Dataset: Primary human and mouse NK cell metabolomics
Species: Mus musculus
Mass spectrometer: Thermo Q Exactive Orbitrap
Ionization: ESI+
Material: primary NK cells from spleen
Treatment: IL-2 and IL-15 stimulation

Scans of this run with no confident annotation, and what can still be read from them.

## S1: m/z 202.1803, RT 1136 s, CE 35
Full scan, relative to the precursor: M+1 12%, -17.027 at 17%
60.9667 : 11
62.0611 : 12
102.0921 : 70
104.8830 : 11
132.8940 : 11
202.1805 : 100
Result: [M+H]+ of C11H23NO2, probably 4-Hydroxy-1-(2-hydroxyethyl)-2,2,6,6-tetramethylpiperidine, CC1(C)CC(O)CC(C)(C)N1CCO.
Possible structures for C11H23NO2 [M+H]+ (probability): 4-Hydroxy-1-(2-hydroxyethyl)-2,2,6,6-tetramethylpiperidine, CC1(C)CC(O)CC(C)(C)N1CCO 81%; not listed 19%
Peak assignments: 62.0611 C2H8NO+; 102.0921 C5H12NO+; 202.1805 C11H24NO2+ (precursor)

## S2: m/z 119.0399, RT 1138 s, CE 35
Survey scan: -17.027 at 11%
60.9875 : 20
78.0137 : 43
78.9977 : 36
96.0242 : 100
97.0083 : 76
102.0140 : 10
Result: Reads as aluminium adduct ion (AlC2H8N2O2+).

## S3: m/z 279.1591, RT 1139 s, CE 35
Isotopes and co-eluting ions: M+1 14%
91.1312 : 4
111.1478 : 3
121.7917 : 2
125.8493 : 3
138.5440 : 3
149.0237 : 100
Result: C16H23O4+; most likely C16H22O4 as [M+H]+. No structure assigned.
Possible structures for C16H22O4 [M+H]+ (probability): Dibutyl phthalate, CCCCOC(=O)c1ccccc1C(=O)OCCCC 30%; Diisobutyl phthalate, CC(C)COC(=O)c1ccccc1C(=O)OCC(C)C 5%; Octyl hydrogen phthalate, CCCCCCCCOC(=O)c1ccccc1C(=O)O 4%; not listed 61%
Peak assignments: 149.0237 C8H5O3+

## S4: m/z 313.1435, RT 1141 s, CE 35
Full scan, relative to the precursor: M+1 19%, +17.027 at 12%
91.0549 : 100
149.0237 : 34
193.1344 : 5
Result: Likely Benzyl butyl phthalate, CCCCOC(=O)c1ccccc1C(=O)OCc1ccccc1 or a close isomer (C19H20O4, [M+H]+). Likely class: Benzene and substituted derivatives.
Possible structures for C19H20O4 [M+H]+ (probability): Benzyl butyl phthalate, CCCCOC(=O)c1ccccc1C(=O)OCc1ccccc1 86%; not listed 14%
Peak assignments: 91.0549 C7H7+; 149.0237 C8H5O3+

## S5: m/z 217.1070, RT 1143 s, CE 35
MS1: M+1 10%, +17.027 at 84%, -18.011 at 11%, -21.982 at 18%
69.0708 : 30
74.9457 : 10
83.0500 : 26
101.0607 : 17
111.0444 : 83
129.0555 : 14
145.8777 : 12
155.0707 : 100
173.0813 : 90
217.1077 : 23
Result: Tentatively Lactone G (AA-DEG), O=C1CCCCC(=O)OCCOCCO1 or a related isomer (C10H16O5, [M+H]+).
Possible structures (probability): Lactone G (AA-DEG), O=C1CCCCC(=O)OCCOCCO1 as [M+H]+ 33%; bis(2-hydroxyethyl) hexanedioate, O=C(CCCCC(=O)OCCO)OCCO as [M+H-H2O]+ 7%; 6-[2-(2-hydroxyethoxy)ethoxy]-6-oxohexanoic acid, O=C(O)CCCCC(=O)OCCOCCO as [M+H-H2O]+ 6%; not listed 54%
Peak assignments: 69.0708 C5H9+; 83.0500 C5H7O+; 101.0607 C5H9O2+; 111.0444 C6H7O2+; 129.0555 C6H9O3+; 155.0707 C8H11O3+; 173.0813 C8H13O4+; 217.1077 C10H17O5+ (precursor)

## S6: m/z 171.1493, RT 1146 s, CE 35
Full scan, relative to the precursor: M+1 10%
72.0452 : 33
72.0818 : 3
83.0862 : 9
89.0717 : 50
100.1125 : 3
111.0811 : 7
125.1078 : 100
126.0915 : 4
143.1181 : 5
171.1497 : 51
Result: C9H19N2O+; most likely C9H18N2O as [M+H]+. No structure assigned.
Peak assignments: 72.0452 C3H6NO+; 83.0862 C6H11+; 89.0717 C3H9N2O+; 111.0811 C7H11O+; 125.1078 C7H13N2+; 143.1181 C7H15N2O+; 171.1497 C9H19N2O+ (precursor)

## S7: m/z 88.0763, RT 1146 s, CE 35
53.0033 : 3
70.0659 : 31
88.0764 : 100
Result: C4H10NO+; most likely C4H9NO as [M+H]+. No structure assigned. This scan alone may not settle the call. The spectrum may be mixed.
Possible structures for C4H9NO [M+H]+ (probability): Dimethylacetamide, CC(=O)N(C)C 12%; 1-hydroxy-2,2-dimethylaziridine, CC1(C)CN1O 5%; Isobutyramide, CC(C)C(N)=O 5%; not listed 78%
Peak assignments: 70.0659 C4H8N+; 88.0764 C4H10NO+ (precursor)

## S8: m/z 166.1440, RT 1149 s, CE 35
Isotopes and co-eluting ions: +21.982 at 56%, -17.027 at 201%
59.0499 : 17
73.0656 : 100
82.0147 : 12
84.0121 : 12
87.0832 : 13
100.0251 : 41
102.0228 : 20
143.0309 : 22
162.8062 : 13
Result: C7H20NO3+; most likely C7H16O3 as [M+NH4]+. No structure assigned.

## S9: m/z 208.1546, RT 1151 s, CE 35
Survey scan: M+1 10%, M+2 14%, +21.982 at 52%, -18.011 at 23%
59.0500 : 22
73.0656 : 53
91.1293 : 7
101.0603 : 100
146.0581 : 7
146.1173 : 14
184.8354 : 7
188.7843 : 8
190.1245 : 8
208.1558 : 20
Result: Tentative composition C9H22NO4+.
Peak assignments: 59.0500 C3H7O+; 73.0656 C4H9O+; 101.0603 C5H9O2+; 208.1558 C9H22NO4+ (precursor)

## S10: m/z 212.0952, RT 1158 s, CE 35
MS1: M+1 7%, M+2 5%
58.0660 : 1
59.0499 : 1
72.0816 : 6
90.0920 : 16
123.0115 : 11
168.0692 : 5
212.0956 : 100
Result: Composition C7H18NO4S+; not identified further. Likely class: Organic sulfonic acids and derivatives.
Possible structures for C7H17NO4S [M+H]+ (probability): C[N+](C)(CCO)CCCS(=O)(=O)[O-] 30%; not listed 70%
Peak assignments: 59.0499 C3H7O+; 72.0816 C4H10N+; 90.0920 C4H12NO+; 123.0115 C3H7O3S+; 168.0692 C5H14NO3S+; 212.0956 C7H18NO4S+ (precursor)

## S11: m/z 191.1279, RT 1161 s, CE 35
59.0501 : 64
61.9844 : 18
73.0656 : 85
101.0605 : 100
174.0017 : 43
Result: C9H19O4+; most likely C9H18O4 as [M+H]+. No structure assigned. The spectrum may be mixed.
Peak assignments: 59.0501 C3H7O+; 73.0656 C4H9O+; 101.0605 C5H9O2+

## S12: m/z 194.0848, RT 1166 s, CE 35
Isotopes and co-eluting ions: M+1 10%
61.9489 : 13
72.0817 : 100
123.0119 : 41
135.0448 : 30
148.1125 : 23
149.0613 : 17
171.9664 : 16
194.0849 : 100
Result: C7H16NO3S+; most likely C7H17NO4S as [M+H-H2O]+. No structure assigned. This scan alone may not settle the call.
Possible structures for C7H17NO4S [M+H-H2O]+ (probability): 3-[2-hydroxypropyl(methyl)amino]propane-1-sulfonic acid, CC(O)CN(C)CCCS(=O)(=O)O 32%; not listed 68%
Peak assignments: 72.0817 C4H10N+; 123.0119 C3H7O3S+; 194.0849 C7H16NO3S+ (precursor)

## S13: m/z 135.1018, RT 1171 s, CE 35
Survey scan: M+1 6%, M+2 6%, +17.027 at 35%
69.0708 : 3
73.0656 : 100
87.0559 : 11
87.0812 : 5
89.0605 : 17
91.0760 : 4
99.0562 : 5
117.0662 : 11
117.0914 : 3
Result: Tentatively 2-(2-Ethoxyethoxy)ethanol, CCOCCOCCO or a related isomer (C6H14O3, [M+H]+).
Possible structures for C6H14O3 [M+H]+ (probability): 2-(2-Ethoxyethoxy)ethanol, CCOCCOCCO 46%; not listed 54%
Peak assignments: 73.0656 C4H9O+; 87.0812 C5H11O+; 89.0605 C4H9O2+

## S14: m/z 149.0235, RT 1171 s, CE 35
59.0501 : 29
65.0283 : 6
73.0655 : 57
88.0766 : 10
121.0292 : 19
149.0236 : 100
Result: Composition C8H5O3+; not identified further. This scan alone may not settle the call. The spectrum may be mixed.

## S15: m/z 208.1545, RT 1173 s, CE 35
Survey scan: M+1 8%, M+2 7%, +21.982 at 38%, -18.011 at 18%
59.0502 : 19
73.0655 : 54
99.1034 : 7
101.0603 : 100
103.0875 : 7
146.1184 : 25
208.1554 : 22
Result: Tentative composition C9H22NO4+.
Peak assignments: 59.0502 C3H7O+; 73.0655 C4H9O+; 101.0603 C5H9O2+; 208.1554 C9H22NO4+ (precursor)
